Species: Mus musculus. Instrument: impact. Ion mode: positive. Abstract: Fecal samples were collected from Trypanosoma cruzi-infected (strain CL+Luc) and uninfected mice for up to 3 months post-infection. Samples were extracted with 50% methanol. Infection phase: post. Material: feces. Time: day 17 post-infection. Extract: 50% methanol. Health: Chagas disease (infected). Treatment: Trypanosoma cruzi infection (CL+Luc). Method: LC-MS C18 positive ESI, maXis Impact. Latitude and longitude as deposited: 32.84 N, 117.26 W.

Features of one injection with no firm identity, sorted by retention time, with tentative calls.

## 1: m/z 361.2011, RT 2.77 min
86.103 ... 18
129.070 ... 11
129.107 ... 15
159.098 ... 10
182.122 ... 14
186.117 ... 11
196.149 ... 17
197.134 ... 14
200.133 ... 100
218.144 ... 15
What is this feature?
Best ion formula, uncertain: C16H29N2O7+. A better scan would help confirm this.
Annotated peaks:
- m/z 197.134 C15H17+
- m/z 129.070 C10H9+

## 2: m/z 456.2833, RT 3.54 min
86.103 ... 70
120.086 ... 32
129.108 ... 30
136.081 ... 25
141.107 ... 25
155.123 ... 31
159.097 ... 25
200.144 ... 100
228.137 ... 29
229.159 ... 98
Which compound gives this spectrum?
Best ion formula, uncertain: C21H38N5O6+. A better scan would help confirm this.

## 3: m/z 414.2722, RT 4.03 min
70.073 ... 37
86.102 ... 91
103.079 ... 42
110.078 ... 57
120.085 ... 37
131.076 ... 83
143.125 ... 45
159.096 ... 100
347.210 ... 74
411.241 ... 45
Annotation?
Best ion formula, uncertain: C18H40NO9+. This ion alone may not settle the call. Much of the strong signal is not assigned to this ion.
